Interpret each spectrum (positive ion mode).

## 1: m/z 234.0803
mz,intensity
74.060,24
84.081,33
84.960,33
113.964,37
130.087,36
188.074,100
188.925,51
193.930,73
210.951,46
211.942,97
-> Ion formula C9H16NO4S+; adduct and structure open. A better scan would help confirm this. Some main peaks are unassigned, so the spectrum may be mixed. Observed at 0.9 min.

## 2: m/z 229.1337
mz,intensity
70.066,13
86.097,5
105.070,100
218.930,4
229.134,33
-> Tentative composition C14H17N2O+. Confidence 0.53. Observed at 1.5 min.
Fragment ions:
- 70.066 C4H8N+
- 86.097 C5H12N+
- 105.070 C8H9+
- 229.134 C14H17N2O+ precursor

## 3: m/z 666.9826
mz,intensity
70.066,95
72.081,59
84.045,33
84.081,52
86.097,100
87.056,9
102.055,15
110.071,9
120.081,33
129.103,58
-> Fragments with one fitting formula: 129.103 C6H13N2O+, 120.081 C8H10N+, 110.071 C5H8N3+, 102.055 C4H8NO2+, 87.056 C3H7N2O+, 86.097 C5H12N+, 84.081 C5H10N+, 84.045 C4H6NO+, 72.081 C4H10N+, 70.066 C4H8N+. Often a marker: 120.081 (phenylalanine immonium), 86.097 (leucine or isoleucine immonium), 84.081 (lysine or pipecolate immonium); isomers are possible. Observed at 3.5 min.

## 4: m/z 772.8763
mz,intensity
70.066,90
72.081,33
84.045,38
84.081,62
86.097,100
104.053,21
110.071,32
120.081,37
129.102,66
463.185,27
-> Fragments with one fitting formula: 129.102 C6H13N2O+, 120.081 C8H10N+, 110.071 C5H8N3+, 86.097 C5H12N+, 84.081 C5H10N+, 84.045 C4H6NO+, 72.081 C4H10N+, 70.066 C4H8N+. Often a marker: 120.081 (phenylalanine immonium), 110.071 (histidine immonium), 86.097 (leucine or isoleucine immonium); isomers are possible. Observed at 3.7 min.

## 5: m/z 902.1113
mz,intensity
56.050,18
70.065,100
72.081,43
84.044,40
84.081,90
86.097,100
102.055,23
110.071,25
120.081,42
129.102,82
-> Fragments with one fitting formula: 129.102 C6H13N2O+, 120.081 C8H10N+, 110.071 C5H8N3+, 102.055 C4H8NO2+, 86.097 C5H12N+, 84.081 C5H10N+, 84.044 C4H6NO+, 72.081 C4H10N+, 70.065 C4H8N+, 56.050 C3H6N+. Often a marker: 120.081 (phenylalanine immonium), 110.071 (histidine immonium), 86.097 (leucine or isoleucine immonium); isomers are possible. Observed at 3.8 min.

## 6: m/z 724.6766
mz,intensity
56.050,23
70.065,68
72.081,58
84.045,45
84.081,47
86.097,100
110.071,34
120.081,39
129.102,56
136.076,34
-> Fragments with one fitting formula: 136.076 C8H10NO+, 129.102 C6H13N2O+, 120.081 C8H10N+, 110.071 C5H8N3+, 86.097 C5H12N+, 84.081 C5H10N+, 84.045 C4H6NO+, 72.081 C4H10N+, 70.065 C4H8N+, 56.050 C3H6N+. Often a marker: 136.076 (tyrosine immonium), 120.081 (phenylalanine immonium), 110.071 (histidine immonium); isomers are possible. Observed at 3.9 min.

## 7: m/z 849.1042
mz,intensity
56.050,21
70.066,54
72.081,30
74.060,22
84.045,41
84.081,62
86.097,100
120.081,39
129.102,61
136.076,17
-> Fragments with one fitting formula: 136.076 C8H10NO+, 129.102 C6H13N2O+, 120.081 C8H10N+, 86.097 C5H12N+, 84.081 C5H10N+, 84.045 C4H6NO+, 74.060 C3H8NO+, 72.081 C4H10N+, 70.066 C4H8N+, 56.050 C3H6N+. Often a marker: 136.076 (tyrosine immonium), 120.081 (phenylalanine immonium), 86.097 (leucine or isoleucine immonium); isomers are possible. Observed at 4.0 min.

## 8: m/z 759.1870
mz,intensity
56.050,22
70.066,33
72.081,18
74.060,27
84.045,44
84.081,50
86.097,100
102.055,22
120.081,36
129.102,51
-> Fragments with one fitting formula: 129.102 C6H13N2O+, 120.081 C8H10N+, 102.055 C4H8NO2+, 86.097 C5H12N+, 84.081 C5H10N+, 84.045 C4H6NO+, 74.060 C3H8NO+, 72.081 C4H10N+, 70.066 C4H8N+, 56.050 C3H6N+. Often a marker: 120.081 (phenylalanine immonium), 86.097 (leucine or isoleucine immonium), 84.081 (lysine or pipecolate immonium); isomers are possible. Observed at 4.0 min.

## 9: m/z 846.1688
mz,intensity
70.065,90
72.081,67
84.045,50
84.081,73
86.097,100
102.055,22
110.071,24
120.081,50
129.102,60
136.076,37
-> Fragments with one fitting formula: 136.076 C8H10NO+, 129.102 C6H13N2O+, 120.081 C8H10N+, 110.071 C5H8N3+, 102.055 C4H8NO2+, 86.097 C5H12N+, 84.081 C5H10N+, 84.045 C4H6NO+, 72.081 C4H10N+, 70.065 C4H8N+. Often a marker: 136.076 (tyrosine immonium), 120.081 (phenylalanine immonium), 110.071 (histidine immonium); isomers are possible. Observed at 4.2 min.

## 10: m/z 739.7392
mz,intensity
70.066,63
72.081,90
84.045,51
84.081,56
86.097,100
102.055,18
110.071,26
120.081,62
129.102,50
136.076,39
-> Fragments with one fitting formula: 120.081 C8H10N+, 110.071 C5H8N3+, 102.055 C4H8NO2+, 86.097 C5H12N+, 84.081 C5H10N+, 84.045 C4H6NO+, 72.081 C4H10N+, 70.066 C4H8N+. Often a marker: 120.081 (phenylalanine immonium), 110.071 (histidine immonium), 86.097 (leucine or isoleucine immonium); isomers are possible. Observed at 4.2 min.

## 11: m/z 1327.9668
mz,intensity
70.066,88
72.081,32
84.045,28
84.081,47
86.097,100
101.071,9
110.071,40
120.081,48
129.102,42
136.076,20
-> Fragments with one fitting formula: 136.076 C8H10NO+, 129.102 C6H13N2O+, 120.081 C8H10N+, 110.071 C5H8N3+, 101.071 C4H9N2O+, 86.097 C5H12N+, 84.081 C5H10N+, 84.045 C4H6NO+, 72.081 C4H10N+, 70.066 C4H8N+. Often a marker: 136.076 (tyrosine immonium), 120.081 (phenylalanine immonium), 110.071 (histidine immonium); isomers are possible. Observed at 4.2 min.

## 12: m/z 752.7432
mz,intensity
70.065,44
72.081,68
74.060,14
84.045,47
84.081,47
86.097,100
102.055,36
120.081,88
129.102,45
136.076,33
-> Fragments with one fitting formula: 136.076 C8H10NO+, 129.102 C6H13N2O+, 120.081 C8H10N+, 102.055 C4H8NO2+, 86.097 C5H12N+, 84.081 C5H10N+, 84.045 C4H6NO+, 74.060 C3H8NO+, 72.081 C4H10N+, 70.065 C4H8N+. Often a marker: 136.076 (tyrosine immonium), 120.081 (phenylalanine immonium), 86.097 (leucine or isoleucine immonium); isomers are possible. Observed at 4.3 min.

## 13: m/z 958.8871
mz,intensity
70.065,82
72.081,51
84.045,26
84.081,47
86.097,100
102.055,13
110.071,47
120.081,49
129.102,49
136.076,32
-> Fragments with one fitting formula: 136.076 C8H10NO+, 129.102 C6H13N2O+, 120.081 C8H10N+, 110.071 C5H8N3+, 102.055 C4H8NO2+, 86.097 C5H12N+, 84.081 C5H10N+, 84.045 C4H6NO+, 72.081 C4H10N+, 70.065 C4H8N+. Often a marker: 136.076 (tyrosine immonium), 120.081 (phenylalanine immonium), 110.071 (histidine immonium); isomers are possible. Observed at 4.4 min.

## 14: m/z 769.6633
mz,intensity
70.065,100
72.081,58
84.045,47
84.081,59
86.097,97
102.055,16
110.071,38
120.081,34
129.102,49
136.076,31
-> Fragments with one fitting formula: 136.076 C8H10NO+, 129.102 C6H13N2O+, 120.081 C8H10N+, 110.071 C5H8N3+, 102.055 C4H8NO2+, 86.097 C5H12N+, 84.081 C5H10N+, 84.045 C4H6NO+, 72.081 C4H10N+, 70.065 C4H8N+. Often a marker: 136.076 (tyrosine immonium), 120.081 (phenylalanine immonium), 110.071 (histidine immonium); isomers are possible. Observed at 4.4 min.

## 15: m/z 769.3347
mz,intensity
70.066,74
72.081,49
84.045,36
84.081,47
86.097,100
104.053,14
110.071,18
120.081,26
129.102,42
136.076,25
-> Fragments with one fitting formula: 136.076 C8H10NO+, 129.102 C6H13N2O+, 120.081 C8H10N+, 110.071 C5H8N3+, 86.097 C5H12N+, 84.081 C5H10N+, 84.045 C4H6NO+, 72.081 C4H10N+, 70.066 C4H8N+. Often a marker: 136.076 (tyrosine immonium), 120.081 (phenylalanine immonium), 110.071 (histidine immonium); isomers are possible. Observed at 4.9 min.
